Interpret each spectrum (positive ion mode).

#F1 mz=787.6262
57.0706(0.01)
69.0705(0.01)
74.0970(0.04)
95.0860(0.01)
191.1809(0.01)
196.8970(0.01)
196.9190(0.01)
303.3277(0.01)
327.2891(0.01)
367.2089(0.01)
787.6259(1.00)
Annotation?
Ion formula probably C43H88NaO10+. This ion alone may not settle the call. tR 11.0 min.

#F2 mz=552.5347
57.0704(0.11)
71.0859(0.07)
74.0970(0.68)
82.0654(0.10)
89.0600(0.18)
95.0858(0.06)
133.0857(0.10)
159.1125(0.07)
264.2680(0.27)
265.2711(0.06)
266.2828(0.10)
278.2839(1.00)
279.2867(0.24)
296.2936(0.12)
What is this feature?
Ion formula probably C35H70NO3+. The call may need more than this one scan. tR 11.0 min.

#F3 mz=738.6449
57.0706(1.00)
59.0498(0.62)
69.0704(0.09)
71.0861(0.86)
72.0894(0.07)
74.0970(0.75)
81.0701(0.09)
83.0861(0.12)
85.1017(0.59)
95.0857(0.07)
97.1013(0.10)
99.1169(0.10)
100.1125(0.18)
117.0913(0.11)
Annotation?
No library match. No formula scored well. Small ions: 117.0913 C6H13O2+, 100.1125 C6H14N+, 99.1169 C7H15+, 97.1013 C7H13+, 95.0857 C7H11+, 85.1017 C6H13+, 83.0861 C6H11+, 81.0701 C6H9+, 74.0970 C4H12N+, 71.0861 C5H11+, 69.0704 C5H9+. tR 11.0 min.

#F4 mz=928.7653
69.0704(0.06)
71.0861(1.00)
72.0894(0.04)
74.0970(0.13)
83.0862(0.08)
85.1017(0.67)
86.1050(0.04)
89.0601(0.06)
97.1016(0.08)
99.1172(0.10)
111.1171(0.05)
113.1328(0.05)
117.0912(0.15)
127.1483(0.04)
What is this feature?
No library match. No formula scored well. Small ions: 117.0912 C6H13O2+, 99.1172 C7H15+, 97.1016 C7H13+, 89.0601 C4H9O2+, 85.1017 C6H13+, 83.0862 C6H11+, 74.0970 C4H12N+, 71.0861 C5H11+, 69.0704 C5H9+. tR 11.1 min.

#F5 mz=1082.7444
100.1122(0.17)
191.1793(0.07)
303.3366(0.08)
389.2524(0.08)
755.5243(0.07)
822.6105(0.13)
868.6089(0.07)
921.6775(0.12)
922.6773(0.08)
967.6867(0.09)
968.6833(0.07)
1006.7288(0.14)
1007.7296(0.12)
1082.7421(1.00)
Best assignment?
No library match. No formula scored well. Small ions: 100.1122 C6H14N+. tR 11.1 min.

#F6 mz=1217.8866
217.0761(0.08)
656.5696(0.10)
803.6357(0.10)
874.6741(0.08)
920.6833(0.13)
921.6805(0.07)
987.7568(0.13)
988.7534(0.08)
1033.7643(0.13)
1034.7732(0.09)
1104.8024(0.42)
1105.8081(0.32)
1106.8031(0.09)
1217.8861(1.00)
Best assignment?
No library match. No formula scored well. tR 11.1 min.

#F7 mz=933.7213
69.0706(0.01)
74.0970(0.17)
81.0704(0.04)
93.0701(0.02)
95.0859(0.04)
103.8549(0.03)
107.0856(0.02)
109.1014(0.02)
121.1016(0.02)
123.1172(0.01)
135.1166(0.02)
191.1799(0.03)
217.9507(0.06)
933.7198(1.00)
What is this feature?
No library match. No formula scored well. Small ions: 123.1172 C9H15+, 121.1016 C9H13+, 109.1014 C8H13+, 107.0856 C8H11+, 95.0859 C7H11+, 93.0701 C7H9+, 81.0704 C6H9+, 74.0970 C4H12N+. tR 11.2 min.

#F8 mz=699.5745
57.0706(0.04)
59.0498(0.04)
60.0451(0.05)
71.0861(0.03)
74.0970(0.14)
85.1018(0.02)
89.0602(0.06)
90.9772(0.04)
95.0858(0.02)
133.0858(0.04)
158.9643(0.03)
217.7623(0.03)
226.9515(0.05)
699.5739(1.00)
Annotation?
Ion formula probably C39H80NaO8+. This ion alone may not settle the call. tR 11.2 min.

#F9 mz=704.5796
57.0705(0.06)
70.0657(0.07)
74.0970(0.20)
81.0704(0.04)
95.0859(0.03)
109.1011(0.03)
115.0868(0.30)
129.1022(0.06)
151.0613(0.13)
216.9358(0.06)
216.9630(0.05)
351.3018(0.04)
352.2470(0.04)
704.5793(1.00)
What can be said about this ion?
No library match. No formula scored well. Small ions: 129.1022 C6H13N2O+, 115.0868 C5H11N2O+, 109.1011 C8H13+, 95.0859 C7H11+, 81.0704 C6H9+, 74.0970 C4H12N+, 70.0657 C4H8N+. tR 11.2 min.

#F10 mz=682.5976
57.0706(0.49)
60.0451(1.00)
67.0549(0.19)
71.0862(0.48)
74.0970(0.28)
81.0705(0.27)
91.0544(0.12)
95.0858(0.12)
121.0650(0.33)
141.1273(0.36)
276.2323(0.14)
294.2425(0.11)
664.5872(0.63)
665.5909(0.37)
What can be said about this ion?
Likely the lipid Cer 41:2;O5 (C41H79NO6, [M+H]+). Estimated probability 0.75. tR 11.3 min.
Peaks: 664.5872: C41H78NO5+ (loss of H2O) | 276.2323: C18H30NO+ | 141.1273: C9H17O+ | 121.0650: C8H9O+ | 95.0858: C7H11+ | 91.0544: C7H7+ | 81.0705: C6H9+ | 74.0970: C4H12N+ | 71.0862: C5H11+ | 67.0549: C5H7+ | 60.0451: C2H6NO+ | 57.0706: C4H9+

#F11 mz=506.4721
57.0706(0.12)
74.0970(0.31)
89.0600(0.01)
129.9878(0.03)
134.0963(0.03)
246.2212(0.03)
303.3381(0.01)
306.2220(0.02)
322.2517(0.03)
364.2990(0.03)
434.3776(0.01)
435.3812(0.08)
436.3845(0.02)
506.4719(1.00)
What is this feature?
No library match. No formula scored well. Small ions: 134.0963 C9H12N+, 74.0970 C4H12N+. tR 11.3 min.

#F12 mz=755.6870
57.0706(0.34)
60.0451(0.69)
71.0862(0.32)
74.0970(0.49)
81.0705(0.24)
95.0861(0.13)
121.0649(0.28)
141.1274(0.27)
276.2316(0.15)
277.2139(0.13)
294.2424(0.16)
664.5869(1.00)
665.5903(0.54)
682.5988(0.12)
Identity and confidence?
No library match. No formula scored well. Small ions: 141.1274 C9H17O+, 121.0649 C8H9O+, 95.0861 C7H11+, 81.0705 C6H9+, 74.0970 C4H12N+, 71.0862 C5H11+. tR 11.3 min.

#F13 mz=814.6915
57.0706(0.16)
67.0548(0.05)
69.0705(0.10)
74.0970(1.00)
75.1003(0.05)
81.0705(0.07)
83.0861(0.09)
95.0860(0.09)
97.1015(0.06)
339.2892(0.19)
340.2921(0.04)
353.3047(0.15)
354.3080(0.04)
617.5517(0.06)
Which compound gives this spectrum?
Ion formula probably C51H92NO6+. Estimated probability 0.80. tR 11.5 min.
Peaks: 617.5517: C40H73O4+ | 97.1015: C7H13+ | 95.0860: C7H11+ | 83.0861: C6H11+ | 81.0705: C6H9+ | 69.0705: C5H9+ | 67.0548: C5H7+ | 57.0706: C4H9+

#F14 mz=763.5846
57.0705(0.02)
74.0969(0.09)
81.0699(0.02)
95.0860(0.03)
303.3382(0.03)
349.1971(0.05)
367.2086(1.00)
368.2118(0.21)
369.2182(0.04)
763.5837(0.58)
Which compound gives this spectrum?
Ion C47H80NaO6+, likely [M+Na]+ of C47H80O6; structure open. tR 11.5 min.

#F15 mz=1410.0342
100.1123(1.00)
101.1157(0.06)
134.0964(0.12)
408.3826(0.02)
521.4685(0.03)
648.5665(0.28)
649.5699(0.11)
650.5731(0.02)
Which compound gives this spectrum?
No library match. No formula scored well. Small ions: 134.0964 C9H12N+, 100.1123 C6H14N+. tR 11.5 min.

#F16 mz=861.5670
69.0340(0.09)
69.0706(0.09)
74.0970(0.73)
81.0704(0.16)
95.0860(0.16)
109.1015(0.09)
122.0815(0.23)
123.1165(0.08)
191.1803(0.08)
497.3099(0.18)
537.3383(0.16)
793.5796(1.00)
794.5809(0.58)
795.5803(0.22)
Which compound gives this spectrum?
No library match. No formula scored well. Small ions: 122.0815 C4H12NO3+, 109.1015 C8H13+, 95.0860 C7H11+, 81.0704 C6H9+, 74.0970 C4H12N+, 69.0340 C4H5O+. tR 11.5 min.

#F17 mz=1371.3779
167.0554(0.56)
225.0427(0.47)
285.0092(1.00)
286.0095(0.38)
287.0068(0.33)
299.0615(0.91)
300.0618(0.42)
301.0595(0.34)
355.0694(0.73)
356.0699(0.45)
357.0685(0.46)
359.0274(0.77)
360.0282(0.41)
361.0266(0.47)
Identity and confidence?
Likely siloxane background ion. Estimated probability 0.95. tR 11.5 min.

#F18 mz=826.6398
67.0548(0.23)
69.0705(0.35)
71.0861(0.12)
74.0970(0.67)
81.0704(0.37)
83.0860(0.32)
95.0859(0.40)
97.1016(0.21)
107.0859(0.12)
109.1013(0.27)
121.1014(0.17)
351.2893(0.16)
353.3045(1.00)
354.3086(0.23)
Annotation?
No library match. No formula scored well. Small ions: 121.1014 C9H13+, 109.1013 C8H13+, 107.0859 C8H11+, 97.1016 C7H13+, 95.0859 C7H11+, 83.0860 C6H11+, 81.0704 C6H9+, 74.0970 C4H12N+, 71.0861 C5H11+, 69.0705 C5H9+, 67.0548 C5H7+. tR 11.6 min.

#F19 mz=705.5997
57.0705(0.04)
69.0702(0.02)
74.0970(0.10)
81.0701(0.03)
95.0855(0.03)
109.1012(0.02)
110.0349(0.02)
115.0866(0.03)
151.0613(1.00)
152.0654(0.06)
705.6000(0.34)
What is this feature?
Ion formula probably C42H82NaO6+. This ion alone may not settle the call. Estimated probability 0.86. tR 11.6 min.
Peaks: 705.6000: precursor | 151.0613: C5H11O5+

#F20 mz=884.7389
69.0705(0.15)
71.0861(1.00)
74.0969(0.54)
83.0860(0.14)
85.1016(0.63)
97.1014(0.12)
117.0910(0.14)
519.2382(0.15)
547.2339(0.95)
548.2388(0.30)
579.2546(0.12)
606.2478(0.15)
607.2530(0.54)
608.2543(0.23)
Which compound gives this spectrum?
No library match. No formula scored well. Small ions: 117.0910 C6H13O2+, 97.1014 C7H13+, 85.1016 C6H13+, 83.0860 C6H11+, 74.0969 C4H12N+, 71.0861 C5H11+, 69.0705 C5H9+. tR 11.6 min.

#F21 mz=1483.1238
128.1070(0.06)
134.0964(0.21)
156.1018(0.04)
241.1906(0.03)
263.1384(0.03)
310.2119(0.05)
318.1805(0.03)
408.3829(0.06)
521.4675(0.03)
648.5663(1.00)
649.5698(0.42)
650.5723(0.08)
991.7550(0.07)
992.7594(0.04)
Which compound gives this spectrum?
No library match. No formula scored well. Small ions: 134.0964 C9H12N+, 128.1070 C7H14NO+. tR 11.7 min.

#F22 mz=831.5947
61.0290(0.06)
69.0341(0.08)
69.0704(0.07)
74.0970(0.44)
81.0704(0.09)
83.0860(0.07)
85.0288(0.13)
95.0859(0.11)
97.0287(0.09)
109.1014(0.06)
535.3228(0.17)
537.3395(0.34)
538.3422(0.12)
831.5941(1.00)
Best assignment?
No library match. No formula scored well. Small ions: 109.1014 C8H13+, 97.0287 C5H5O2+, 95.0859 C7H11+, 85.0288 C4H5O2+, 83.0860 C6H11+, 81.0704 C6H9+, 74.0970 C4H12N+, 69.0704 C5H9+, 69.0341 C4H5O+, 61.0290 C2H5O2+. tR 11.7 min.

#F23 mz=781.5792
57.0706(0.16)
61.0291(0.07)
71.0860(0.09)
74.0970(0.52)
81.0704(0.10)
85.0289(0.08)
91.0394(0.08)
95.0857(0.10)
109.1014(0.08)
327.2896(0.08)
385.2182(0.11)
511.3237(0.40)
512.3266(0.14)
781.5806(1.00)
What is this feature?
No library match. No formula scored well. Small ions: 109.1014 C8H13+, 95.0857 C7H11+, 91.0394 C3H7O3+, 85.0289 C4H5O2+, 81.0704 C6H9+, 74.0970 C4H12N+, 71.0860 C5H11+. tR 11.7 min.

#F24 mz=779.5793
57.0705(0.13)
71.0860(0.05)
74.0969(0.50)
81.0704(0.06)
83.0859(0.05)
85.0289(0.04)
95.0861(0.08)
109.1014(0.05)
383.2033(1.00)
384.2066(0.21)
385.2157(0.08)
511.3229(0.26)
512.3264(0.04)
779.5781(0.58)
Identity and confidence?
The ion is C47H80NaO7+. tR 11.8 min.

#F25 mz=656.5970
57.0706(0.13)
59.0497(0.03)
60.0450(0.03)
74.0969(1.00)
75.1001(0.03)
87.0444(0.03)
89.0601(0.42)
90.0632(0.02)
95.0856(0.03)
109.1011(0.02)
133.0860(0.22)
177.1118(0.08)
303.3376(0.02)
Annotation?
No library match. No formula scored well. Small ions: 133.0860 C6H13O3+, 89.0601 C4H9O2+, 74.0969 C4H12N+. tR 11.8 min.

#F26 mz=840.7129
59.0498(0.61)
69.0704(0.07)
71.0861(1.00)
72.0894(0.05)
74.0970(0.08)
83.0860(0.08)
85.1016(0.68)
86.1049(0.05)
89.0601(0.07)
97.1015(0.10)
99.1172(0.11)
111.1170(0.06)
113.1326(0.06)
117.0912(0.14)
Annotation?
Ion formula probably C46H98NO11+. The call may need more than this one scan. Estimated probability 0.63. tR 11.8 min.
Peaks: 117.0912: C6H13O2+ | 113.1326: C8H17+ | 111.1170: C8H15+ | 99.1172: C7H15+ | 97.1015: C7H13+ | 85.1016: C6H13+ | 83.0860: C6H11+ | 71.0861: C5H11+ | 69.0704: C5H9+ | 59.0498: C3H7O+
Structure candidates for C46H94O11 [M+NH4]+, most likely first: CCCCCCCCCCCCCCCCOCC(C)OCC(C)OCC(C)OCC(C)OCC(C)OCC(C)OCC(C)OCC(C)OCC(C)OCC(C)O (in silico) 0.11 | none of these 0.89

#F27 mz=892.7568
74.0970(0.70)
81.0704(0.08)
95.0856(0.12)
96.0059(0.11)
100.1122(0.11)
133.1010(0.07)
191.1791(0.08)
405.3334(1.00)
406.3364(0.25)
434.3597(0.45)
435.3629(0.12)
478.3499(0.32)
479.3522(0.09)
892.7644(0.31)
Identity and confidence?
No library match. No formula scored well. Small ions: 100.1122 C6H14N+, 95.0856 C7H11+, 81.0704 C6H9+, 74.0970 C4H12N+. tR 11.9 min.

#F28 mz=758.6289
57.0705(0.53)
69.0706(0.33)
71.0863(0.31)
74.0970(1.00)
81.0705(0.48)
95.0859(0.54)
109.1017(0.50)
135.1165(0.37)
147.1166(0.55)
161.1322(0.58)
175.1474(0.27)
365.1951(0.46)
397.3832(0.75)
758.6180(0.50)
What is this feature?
Ion formula probably C47H84NO6+. This ion alone may not settle the call. Estimated probability 0.69. tR 11.9 min.
Peaks: 397.3832: C29H49+ | 161.1322: C12H17+ | 147.1166: C11H15+ | 135.1165: C10H15+ | 109.1017: C8H13+ | 95.0859: C7H11+ | 81.0705: C6H9+ | 71.0863: C5H11+ | 69.0706: C5H9+ | 57.0705: C4H9+

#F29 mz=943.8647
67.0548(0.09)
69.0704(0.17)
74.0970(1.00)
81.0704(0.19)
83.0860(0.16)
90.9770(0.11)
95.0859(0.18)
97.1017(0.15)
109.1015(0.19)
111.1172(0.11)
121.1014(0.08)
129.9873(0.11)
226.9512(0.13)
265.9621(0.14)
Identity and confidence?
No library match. No formula scored well. Small ions: 121.1014 C9H13+, 111.1172 C8H15+, 109.1015 C8H13+, 97.1017 C7H13+, 95.0859 C7H11+, 83.0860 C6H11+, 81.0704 C6H9+, 74.0970 C4H12N+, 69.0704 C5H9+, 67.0548 C5H7+. tR 11.9 min.

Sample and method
MS platform: Q Exactive HF
Run type: blank
Study: Tuebingen Forest Soil Meta-Metabolome
Repository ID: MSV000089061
